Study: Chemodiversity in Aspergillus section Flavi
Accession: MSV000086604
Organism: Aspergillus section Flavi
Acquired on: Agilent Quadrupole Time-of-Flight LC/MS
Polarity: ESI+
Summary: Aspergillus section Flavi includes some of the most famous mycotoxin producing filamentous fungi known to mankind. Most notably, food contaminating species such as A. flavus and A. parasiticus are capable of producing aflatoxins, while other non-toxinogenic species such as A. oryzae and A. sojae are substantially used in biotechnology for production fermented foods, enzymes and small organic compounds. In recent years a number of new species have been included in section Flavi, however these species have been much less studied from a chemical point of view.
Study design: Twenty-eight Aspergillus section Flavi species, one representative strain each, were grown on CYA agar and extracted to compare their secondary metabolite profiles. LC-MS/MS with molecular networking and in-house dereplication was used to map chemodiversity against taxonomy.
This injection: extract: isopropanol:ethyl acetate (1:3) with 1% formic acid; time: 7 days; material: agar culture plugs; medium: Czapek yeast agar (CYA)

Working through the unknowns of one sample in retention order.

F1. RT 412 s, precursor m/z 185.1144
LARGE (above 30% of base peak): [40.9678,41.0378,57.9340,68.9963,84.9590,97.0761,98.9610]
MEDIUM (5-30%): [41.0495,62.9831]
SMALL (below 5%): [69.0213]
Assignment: Reads as inorganic or metal-containing ion. A better scan would help confirm this. (p = 0.78)

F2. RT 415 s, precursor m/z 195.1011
LARGE (above 30% of base peak): [41.0386 [C3H5+],55.9346,67.0543 [C5H7+],77.0383 [C6H5+],79.0543 [C6H7+],91.0537 [C7H7+],93.0699 [C7H9+]]
MEDIUM (5-30%): [43.0533 [C3H7+],53.0384 [C4H5+],55.0179 [C3H3O+],55.0538 [C4H7+],65.0386 [C5H5+],69.0331 [C4H5O+],78.0462 [C6H6+•],82.0048,103.0536 [C8H7+ (C3H8O3 lost)],104.0602,107.0478 [C7H7O+ (C4H8O2 lost)],116.0600,121.0629]
SMALL (below 5%): [89.0376 [C7H5+],120.9729]
Assignment: C11H15O3+; most likely C11H14O3 as [M+H]+. No structure assigned. (p = 0.85)

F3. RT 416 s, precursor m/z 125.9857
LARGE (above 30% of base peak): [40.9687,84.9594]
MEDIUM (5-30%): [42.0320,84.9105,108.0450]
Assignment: Reads as inorganic or metal-containing ion. A better scan would help confirm this. (p = 0.76)

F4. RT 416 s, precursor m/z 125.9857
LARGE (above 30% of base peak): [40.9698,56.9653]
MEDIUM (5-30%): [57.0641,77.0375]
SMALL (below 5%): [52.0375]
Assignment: Reads as inorganic or metal-containing ion. A better scan would help confirm this. (p = 0.68)

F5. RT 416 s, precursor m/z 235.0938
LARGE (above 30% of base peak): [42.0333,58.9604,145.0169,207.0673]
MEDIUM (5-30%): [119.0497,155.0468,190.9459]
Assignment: Composition C11H16NaO4+; not identified further. This ion alone may not settle the call. Some main peaks are unassigned, so the spectrum may be mixed.

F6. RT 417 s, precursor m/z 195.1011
LARGE (above 30% of base peak): [121.1017 [C9H13+ (C2H2O3 lost)],149.0959 [C10H13O+ (CH2O2 lost)],153.0543 [C8H9O3+ (C3H6 lost)],177.0928]
MEDIUM (5-30%): [55.0534 [C4H7+],65.0385 [C5H5+],69.0329 [C4H5O+],84.9577,91.0523,93.0678,95.0830,105.0692 [C8H9+ (C3H6O3 lost)],120.9744,121.0645 [C8H9O+ (C3H6O2 lost)],126.0376,131.0839,133.1020 [C10H13+ (CH2O3 lost)],135.0791 [C9H11O+ (C2H4O2 lost)],139.1107 [C9H15O+ (C2O2 lost)],151.0009,151.1122 [C10H15O+ (CO2 lost)],152.1158,155.0013,165.9896]
SMALL (below 5%): [113.0239 [C5H5O3+ (C6H10 lost)]]
Assignment: C11H15O3+; most likely C11H14O3 as [M+H]+. No structure assigned. (p = 0.76)

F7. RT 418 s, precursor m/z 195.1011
LARGE (above 30% of base peak): [57.0329 [C3H5O+],69.0336 [C4H5O+],71.0488 [C4H7O+],81.0716,84.9590,91.0539 [C7H7+],93.0700 [C7H9+],115.0521,121.1009 [C9H13+ (C2H2O3 lost)],149.0961 [C10H13O+ (CH2O2 lost)],163.0364,166.9787]
MEDIUM (5-30%): [107.0848 [C8H11+ (C3H4O3 lost)],131.0822,133.1014 [C10H13+ (CH2O3 lost)],153.0504,159.1887,167.0185,177.1012,195.1025 [C11H15O3+ (precursor)]]
Assignment: C11H15O3+; most likely C11H14O3 as [M+H]+. No structure assigned. (p = 0.72).
Structure candidates for C11H14O3 [M+H]+, most likely first: 5,6,7a-trimethyl-4,7-dihydro-3aH-2-benzofuran-1,3-dione, CC1=C(C)CC2(C)C(=O)OC(=O)C2C1, p=7% | O=C1CCC(C(=O)O)C2=C1CCCC2, p=5% | Pestalafuranone D, CC=CC1=C(CC2OC2C)COC1=O, p=4% | 4-oxoadamantane-1-carboxylic acid, O=C1C2CC3CC1CC(C(=O)O)(C3)C2, p=3% | not listed, p=81%

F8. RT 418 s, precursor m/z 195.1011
LARGE (above 30% of base peak): [53.0396,65.9641,68.9321,77.0383 [C6H5+],79.0541 [C6H7+],91.0539 [C7H7+],106.9588]
MEDIUM (5-30%): [41.0383 [C3H5+],51.0206,55.9342,65.0387 [C5H5+],67.0540 [C5H7+],77.0658,81.0692 [C6H9+],81.9584,108.0334,117.0676]
SMALL (below 5%): [108.0537,171.0143]
Assignment: C11H15O3+; most likely C11H14O3 as [M+H]+. No structure assigned. (p = 0.87).
Structure candidates for C11H14O3 [M+H]+, most likely first: (4-Methylphenoxy) acetic acid ethyl ester, CCOC(=O)COc1ccc(C)cc1, p=23% | 2-ethenyl-2,9-dimethyl-1,6-dioxaspiro[4.4]non-8-en-7-one, C=CC1(C)CCC2(OC(=O)C=C2C)O1, p=6% | methyl (2Z)-2-(2-ethynyl-3-hydroxycyclohexylidene)acetate, C#CC1C(=CC(=O)OC)CCCC1O, p=4% | not listed, p=67%

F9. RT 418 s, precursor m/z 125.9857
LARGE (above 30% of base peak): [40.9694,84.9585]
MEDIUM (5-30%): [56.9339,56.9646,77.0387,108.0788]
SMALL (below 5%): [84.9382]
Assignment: Reads as inorganic or metal-containing ion. (p = 0.80)

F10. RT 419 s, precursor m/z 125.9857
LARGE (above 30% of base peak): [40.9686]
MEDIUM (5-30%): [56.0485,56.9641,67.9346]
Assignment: Reads as inorganic or metal-containing ion. A better scan would help confirm this. (p = 0.70)

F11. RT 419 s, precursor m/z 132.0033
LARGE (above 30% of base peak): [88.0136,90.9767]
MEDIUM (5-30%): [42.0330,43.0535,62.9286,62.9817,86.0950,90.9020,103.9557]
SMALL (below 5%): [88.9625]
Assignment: Reads as inorganic or metal-containing ion. A better scan would help confirm this. (p = 0.78)

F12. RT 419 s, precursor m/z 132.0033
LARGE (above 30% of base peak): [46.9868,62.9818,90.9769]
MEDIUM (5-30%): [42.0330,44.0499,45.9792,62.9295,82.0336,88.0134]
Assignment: Reads as inorganic or metal-containing ion. (p = 0.80)

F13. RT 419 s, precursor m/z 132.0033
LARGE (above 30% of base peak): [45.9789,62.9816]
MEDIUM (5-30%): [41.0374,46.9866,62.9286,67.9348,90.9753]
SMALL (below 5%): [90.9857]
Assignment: Reads as inorganic or metal-containing ion. (p = 0.80)

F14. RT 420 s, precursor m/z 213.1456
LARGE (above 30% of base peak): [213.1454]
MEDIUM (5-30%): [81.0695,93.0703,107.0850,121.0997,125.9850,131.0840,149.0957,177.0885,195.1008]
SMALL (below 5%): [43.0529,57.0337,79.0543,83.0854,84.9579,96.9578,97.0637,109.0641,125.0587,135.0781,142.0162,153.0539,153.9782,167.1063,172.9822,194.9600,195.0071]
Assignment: No annotation.

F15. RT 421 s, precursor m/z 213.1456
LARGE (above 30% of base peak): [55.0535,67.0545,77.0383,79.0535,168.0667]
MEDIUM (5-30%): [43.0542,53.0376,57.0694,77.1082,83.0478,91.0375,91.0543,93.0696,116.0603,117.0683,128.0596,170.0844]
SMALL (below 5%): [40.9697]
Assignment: Small ions: 57.0694 C4H9+, 43.0542 C3H7+.

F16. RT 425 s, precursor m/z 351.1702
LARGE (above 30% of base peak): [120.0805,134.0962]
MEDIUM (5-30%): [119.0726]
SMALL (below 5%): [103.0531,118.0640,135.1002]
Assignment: Ranked ion formulas (unconfirmed): C21H23N2O3+ (score 0.77, explains 89%). The first would be C21H22N2O3 as [M+H]+. Under C21H23N2O3+: fragment formulas: 134.0962 C9H12N+, 120.0805 C8H10N+, 118.0640 C8H8N+, 103.0531 C8H7+.

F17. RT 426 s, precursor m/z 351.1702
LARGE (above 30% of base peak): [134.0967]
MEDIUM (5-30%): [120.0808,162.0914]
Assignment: Ranked ion formulas (unconfirmed): C21H23N2O3+ (score 0.65, explains 86%). The first would be C21H22N2O3 as [M+H]+. Under C21H23N2O3+: fragment formulas: 162.0914 C10H12NO+, 134.0967 C9H12N+, 120.0808 C8H10N+.

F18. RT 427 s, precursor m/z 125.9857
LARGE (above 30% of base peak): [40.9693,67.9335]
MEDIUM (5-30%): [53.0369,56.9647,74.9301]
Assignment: Reads as inorganic or metal-containing ion. (p = 0.80)

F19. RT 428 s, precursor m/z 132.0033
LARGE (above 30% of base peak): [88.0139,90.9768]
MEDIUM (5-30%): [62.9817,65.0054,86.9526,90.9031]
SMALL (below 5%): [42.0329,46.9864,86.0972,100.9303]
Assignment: Reads as inorganic or metal-containing ion. A better scan would help confirm this. (p = 0.78)
